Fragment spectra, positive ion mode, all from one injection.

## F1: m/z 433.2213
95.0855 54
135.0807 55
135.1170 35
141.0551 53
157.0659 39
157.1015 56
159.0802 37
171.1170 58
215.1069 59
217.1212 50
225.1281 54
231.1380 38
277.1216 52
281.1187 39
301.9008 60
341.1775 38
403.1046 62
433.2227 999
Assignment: Assigned ions: 215.1069 C14H15O2+, 171.1170 C13H15+, 157.1015 C12H13+, 135.0807 C9H11O+. Best ion formula, uncertain: C24H33O7+. Retention 15.2 min.

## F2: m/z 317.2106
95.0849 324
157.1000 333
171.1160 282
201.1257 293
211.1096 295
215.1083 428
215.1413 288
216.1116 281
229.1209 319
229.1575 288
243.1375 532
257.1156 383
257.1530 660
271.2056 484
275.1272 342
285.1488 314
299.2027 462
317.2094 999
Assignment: Precursor loses CH2O2 to 271.2056. Peaks explained: 271.2056 C19H27O+, 257.1530 C17H21O2+, 243.1375 C16H19O2+. C20H29O3+; most likely C20H28O3 as [M+H]+. No structure assigned. Retention 17.3 min.

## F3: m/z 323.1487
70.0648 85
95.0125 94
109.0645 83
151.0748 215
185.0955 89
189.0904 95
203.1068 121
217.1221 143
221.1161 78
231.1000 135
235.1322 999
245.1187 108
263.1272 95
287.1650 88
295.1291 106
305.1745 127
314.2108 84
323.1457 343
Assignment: Main product ions: 235.1322 C14H19O3+, 217.1221 C14H17O2+, 203.1068 C13H15O2+, 151.0748 C9H11O2+. C17H23O6+; most likely C17H22O6 as [M+H]+. No structure assigned. Retention 10.4 min.

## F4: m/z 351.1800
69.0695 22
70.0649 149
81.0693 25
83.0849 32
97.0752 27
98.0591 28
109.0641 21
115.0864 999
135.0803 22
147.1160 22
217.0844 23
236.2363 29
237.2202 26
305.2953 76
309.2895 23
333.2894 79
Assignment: Fragments with one fitting formula: 115.0864 C5H11N2O+, 70.0649 C4H8N+. Formula: undetermined. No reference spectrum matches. Retention 14.5 min.

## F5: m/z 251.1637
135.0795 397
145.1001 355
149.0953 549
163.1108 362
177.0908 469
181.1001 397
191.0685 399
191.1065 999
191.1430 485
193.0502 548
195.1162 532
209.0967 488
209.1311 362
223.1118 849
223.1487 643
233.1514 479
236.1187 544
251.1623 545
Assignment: Precursor loses C2H4O2 to 191.1430. Assigned ions: 191.1065 C12H15O2+, 149.0953 C10H13O+. Ion formula C15H23O3+; adduct and structure open. Retention 14.2 min.

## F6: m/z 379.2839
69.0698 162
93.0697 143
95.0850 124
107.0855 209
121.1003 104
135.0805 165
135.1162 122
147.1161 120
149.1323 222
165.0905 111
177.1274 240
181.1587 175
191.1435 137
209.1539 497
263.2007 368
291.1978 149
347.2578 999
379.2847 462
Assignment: Precursor loses CH4O to 347.2578. Assigned ions: 347.2578 C22H35O3+, 263.2007 C17H27O2+, 209.1539 C13H21O2+. C23H39O4+; most likely C23H38O4 as [M+H]+. No structure assigned. Retention 20.1 min.

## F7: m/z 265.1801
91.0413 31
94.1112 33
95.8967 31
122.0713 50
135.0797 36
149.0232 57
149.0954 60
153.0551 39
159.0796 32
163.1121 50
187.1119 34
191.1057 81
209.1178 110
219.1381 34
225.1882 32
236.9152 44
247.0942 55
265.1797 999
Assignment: Precursor loses C2H6O to 219.1381, C4H8 to 209.1178. Peaks explained: 209.1178 C12H17O3+, 191.1057 C12H15O2+, 149.0954 C10H13O+. Best ion formula, uncertain: C16H25O3+. Retention 0.4 min.

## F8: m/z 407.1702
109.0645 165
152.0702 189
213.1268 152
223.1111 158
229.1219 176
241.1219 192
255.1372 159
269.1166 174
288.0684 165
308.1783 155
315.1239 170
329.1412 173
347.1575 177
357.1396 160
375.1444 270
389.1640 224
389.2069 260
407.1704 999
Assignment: Precursor loses CH4O to 375.1444. Assigned ions: 375.1444 C20H23O7+, 269.1166 C17H17O3+, 255.1372 C17H19O2+, 241.1219 C16H17O2+, 229.1219 C15H17O2+, 109.0645 C7H9O+. C21H27O8+; most likely C21H26O8 as [M+H]+. No structure assigned. Retention 8.2 min.
Structure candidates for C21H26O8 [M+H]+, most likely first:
  0.21 Ailantinol A, COC(=O)C(C)C1CC(=O)OC2CC3C(C)=CC(=O)C(O)C3(C)C3C(=O)OCC213
  0.07 C=C(C)C(CC(=O)OC)C1=CC2C(=O)OC3CC(C)(O)C(C32)C12OC(=O)CC2O
  0.72 other

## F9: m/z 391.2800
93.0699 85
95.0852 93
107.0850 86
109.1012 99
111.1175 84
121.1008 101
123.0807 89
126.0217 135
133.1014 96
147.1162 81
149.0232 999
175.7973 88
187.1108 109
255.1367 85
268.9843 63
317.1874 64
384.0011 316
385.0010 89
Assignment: Fragments with one fitting formula: 147.1162 C11H15+, 133.1014 C10H13+, 123.0807 C8H11O+, 121.1008 C9H13+, 109.1012 C8H13+, 107.0850 C8H11+, 95.0852 C7H11+, 93.0699 C7H9+. Formula: undetermined. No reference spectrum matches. Retention 19.9 min.

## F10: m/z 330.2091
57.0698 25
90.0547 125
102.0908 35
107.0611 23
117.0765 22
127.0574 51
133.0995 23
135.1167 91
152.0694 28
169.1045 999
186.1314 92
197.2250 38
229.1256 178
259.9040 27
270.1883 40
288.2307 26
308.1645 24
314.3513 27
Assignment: Fragment formulas: 229.1256 C12H21O2S+, 169.1045 C10H17S+. C17H32NO3S+; most likely C17H31NO3S as [M+H]+. No structure assigned. Likely class: Carboxylic acids and derivatives. Retention 18.9 min.

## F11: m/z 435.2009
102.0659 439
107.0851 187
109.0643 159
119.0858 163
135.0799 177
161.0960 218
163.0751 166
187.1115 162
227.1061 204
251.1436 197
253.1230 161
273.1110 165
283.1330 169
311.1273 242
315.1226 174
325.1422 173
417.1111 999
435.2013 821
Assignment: Fragments with one fitting formula: 135.0799 C9H11O+, 119.0858 C9H11+, 109.0643 C7H9O+, 107.0851 C8H11+, 102.0659 C3H8N3O+. Formula: undetermined. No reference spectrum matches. Retention 10.4 min.

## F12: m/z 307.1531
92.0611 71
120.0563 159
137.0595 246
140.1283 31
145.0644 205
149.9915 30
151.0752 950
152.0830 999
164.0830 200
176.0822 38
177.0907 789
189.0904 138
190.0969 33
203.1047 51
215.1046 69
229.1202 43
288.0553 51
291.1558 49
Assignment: Fragment formulas: 189.0904 C12H13O2+, 177.0907 C11H13O2+, 151.0752 C9H11O2+, 145.0644 C10H9O+, 137.0595 C8H9O2+. Best ion formula, uncertain: C17H23O5+. Retention 15.5 min.

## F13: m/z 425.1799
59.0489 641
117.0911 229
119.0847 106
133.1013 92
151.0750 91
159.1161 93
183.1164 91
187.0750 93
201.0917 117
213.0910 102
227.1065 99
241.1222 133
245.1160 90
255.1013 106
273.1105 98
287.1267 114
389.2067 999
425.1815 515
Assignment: Fragments with one fitting formula: 159.1161 C12H15+, 133.1013 C10H13+, 117.0911 C6H13O2+, 59.0489 C3H7O+. Formula: undetermined. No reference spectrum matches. Retention 11.3 min.

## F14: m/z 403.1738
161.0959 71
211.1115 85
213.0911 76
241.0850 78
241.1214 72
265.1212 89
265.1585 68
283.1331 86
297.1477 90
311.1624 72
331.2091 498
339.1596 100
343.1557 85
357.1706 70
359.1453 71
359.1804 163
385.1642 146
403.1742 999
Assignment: Precursor loses C6H10O5 to 241.1214. Formula: undetermined. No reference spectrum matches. Retention 10.5 min.

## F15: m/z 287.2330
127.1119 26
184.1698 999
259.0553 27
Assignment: Best ion formula, uncertain: C15H31N2O3+. Likely class: Carboxylic acids and derivatives. Retention 7.9 min.
Structure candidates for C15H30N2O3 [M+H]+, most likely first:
  0.49 carboxymethyl-dimethyl-[3-(octanoylamino)propyl]azanium, CCCCCCCC(=O)NCCC[N+](C)(C)CC(=O)[O-]
  0.51 other

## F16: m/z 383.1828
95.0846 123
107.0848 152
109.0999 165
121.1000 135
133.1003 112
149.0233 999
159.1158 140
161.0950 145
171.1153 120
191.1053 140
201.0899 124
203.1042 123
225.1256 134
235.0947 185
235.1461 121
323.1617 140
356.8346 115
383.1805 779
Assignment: Precursor loses C2H4O2 to 323.1617. Best ion formula, uncertain: C21H28NaO5+. Retention 17.4 min.

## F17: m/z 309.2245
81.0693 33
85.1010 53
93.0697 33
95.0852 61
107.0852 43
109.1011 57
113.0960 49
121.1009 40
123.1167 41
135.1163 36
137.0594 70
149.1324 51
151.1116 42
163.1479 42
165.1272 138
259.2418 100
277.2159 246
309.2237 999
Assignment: Fragments with one fitting formula: 165.1272 C11H17O+, 151.1116 C10H15O+, 149.1324 C11H17+, 113.0960 C7H13O+, 109.1011 C8H13+, 107.0852 C8H11+, 95.0852 C7H11+, 85.1010 C6H13+. Formula: undetermined. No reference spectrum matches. Retention 19.6 min.

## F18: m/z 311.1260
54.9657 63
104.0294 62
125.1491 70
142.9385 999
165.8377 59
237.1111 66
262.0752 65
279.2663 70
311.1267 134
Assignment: Ion formula C14H28ClOS2+; adduct and structure open. This scan alone may not settle the call. Retention 24.8 min.

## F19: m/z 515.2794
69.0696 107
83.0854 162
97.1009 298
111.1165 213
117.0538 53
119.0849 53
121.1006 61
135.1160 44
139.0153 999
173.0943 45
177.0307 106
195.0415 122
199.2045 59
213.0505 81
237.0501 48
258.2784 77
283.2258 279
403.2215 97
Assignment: Fragments with one fitting formula: 121.1006 C9H13+, 119.0849 C9H11+, 111.1165 C8H15+, 97.1009 C7H13+, 83.0854 C6H11+, 69.0696 C5H9+. Formula: undetermined. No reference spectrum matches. Retention 16.0 min.

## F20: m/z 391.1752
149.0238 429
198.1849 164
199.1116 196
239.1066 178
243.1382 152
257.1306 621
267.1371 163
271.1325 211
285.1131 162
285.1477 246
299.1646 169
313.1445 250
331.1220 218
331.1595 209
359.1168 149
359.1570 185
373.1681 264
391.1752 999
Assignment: Main product ions: 285.1477 C18H21O3+, 149.0238 C8H5O3+. C21H27O7+; most likely C21H26O7 as [M+H]+. No structure assigned. Retention 9.8 min.
Structure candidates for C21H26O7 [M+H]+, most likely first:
  0.47 Salvinorin B, COC(=O)C1CC(O)C(=O)C2C1(C)CCC1C(=O)OC(c3ccoc3)CC12C
  0.53 other

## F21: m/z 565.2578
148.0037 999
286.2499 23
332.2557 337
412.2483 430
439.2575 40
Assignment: C23H46N2NaO8S2+; most likely C23H46N2O8S2 as [M+Na]+. No structure assigned. Another ion of the same compound would help confirm this. Retention 24.9 min.

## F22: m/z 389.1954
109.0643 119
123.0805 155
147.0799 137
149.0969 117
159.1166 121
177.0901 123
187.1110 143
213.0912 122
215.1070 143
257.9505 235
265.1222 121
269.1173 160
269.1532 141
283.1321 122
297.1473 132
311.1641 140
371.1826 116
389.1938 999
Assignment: Fragment formulas: 269.1173 C17H17O3+, 215.1070 C14H15O2+, 123.0805 C8H11O+. Ion formula C22H29O6+; adduct and structure open. Retention 14.7 min.

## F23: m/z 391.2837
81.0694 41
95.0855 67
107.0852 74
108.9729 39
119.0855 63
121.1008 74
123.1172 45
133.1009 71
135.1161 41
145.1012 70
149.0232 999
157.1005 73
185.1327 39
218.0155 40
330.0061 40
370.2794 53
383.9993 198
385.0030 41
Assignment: Fragments: 157.1005 C12H13+, 149.0232 C8H5O3+, 145.1012 C11H13+, 133.1009 C10H13+, 121.1008 C9H13+, 107.0852 C8H11+. C24H39O4+; most likely C24H38O4 as [M+H]+. No structure assigned. Likely class: Benzene and substituted derivatives. Retention 19.6 min.
Structure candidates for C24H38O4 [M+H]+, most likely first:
  0.06 Dioctyl Phthalate, CCCCCCCCOC(=O)c1ccccc1C(=O)OCCCCCCCC
  0.04 Di-n-2-propylpentylphthalate, CCCC(CCC)COC(=O)c1ccccc1C(=O)OCC(CCC)CCC
  0.90 other

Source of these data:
Source given for the study: environmental samples
Instrument: Q Exactive
Preparation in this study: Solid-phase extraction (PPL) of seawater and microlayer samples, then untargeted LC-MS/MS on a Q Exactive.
Run details: material: dissolved organic matter; extract: solid-phase extraction (PPL); setting: seaspray mesocosm
Data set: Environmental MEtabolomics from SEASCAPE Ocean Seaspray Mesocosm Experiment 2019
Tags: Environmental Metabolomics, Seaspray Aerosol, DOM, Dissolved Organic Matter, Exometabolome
